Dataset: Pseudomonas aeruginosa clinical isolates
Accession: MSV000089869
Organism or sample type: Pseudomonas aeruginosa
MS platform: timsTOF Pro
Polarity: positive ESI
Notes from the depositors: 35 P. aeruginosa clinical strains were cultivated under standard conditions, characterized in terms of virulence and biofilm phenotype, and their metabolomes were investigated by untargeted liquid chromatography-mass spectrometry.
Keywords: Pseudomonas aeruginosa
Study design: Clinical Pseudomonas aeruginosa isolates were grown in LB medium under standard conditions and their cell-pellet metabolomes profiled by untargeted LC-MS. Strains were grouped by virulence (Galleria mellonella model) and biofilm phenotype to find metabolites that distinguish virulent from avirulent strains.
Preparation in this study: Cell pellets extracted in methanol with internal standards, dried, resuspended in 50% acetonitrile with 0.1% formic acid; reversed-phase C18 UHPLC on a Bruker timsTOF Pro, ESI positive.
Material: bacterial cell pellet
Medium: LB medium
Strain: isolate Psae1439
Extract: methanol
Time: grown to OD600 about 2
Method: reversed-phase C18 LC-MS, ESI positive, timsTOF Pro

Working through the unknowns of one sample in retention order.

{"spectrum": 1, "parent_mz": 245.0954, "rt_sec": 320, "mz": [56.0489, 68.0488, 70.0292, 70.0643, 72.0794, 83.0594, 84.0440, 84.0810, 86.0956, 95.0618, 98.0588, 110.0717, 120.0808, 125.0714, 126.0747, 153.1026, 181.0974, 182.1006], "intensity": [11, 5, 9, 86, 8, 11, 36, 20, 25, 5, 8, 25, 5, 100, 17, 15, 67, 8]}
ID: [M+H]+ of C10H16N2O3S; a weak lead is Cyclo(L-Pro-OMet), C[S+]([O-])CCC1NC(=O)C2CCCN2C1=O or something close to it. (p = 0.59).
Ranked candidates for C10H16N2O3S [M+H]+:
  Cyclo(L-Pro-OMet), C[S+]([O-])CCC1NC(=O)C2CCCN2C1=O, p=0.59
  something else, p=0.41

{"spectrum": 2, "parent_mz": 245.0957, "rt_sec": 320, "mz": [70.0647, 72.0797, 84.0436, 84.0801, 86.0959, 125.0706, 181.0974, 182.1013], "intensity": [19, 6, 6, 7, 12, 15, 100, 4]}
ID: [M+H]+ of C10H16N2O3S; a weak lead is Cyclo(L-Pro-OMet), C[S+]([O-])CCC1NC(=O)C2CCCN2C1=O or something close to it. (p = 0.63).
Ranked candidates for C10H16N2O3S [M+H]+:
  Cyclo(L-Pro-OMet), C[S+]([O-])CCC1NC(=O)C2CCCN2C1=O, p=0.63
  something else, p=0.37

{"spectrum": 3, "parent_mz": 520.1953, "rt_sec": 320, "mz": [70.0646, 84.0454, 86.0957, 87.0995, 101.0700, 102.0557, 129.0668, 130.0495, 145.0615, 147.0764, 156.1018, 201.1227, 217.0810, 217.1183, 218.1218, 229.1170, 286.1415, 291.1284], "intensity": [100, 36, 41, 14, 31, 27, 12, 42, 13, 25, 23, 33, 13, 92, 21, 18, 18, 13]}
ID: Ion formula probably C24H31ClN5O6+. (p = 0.51)
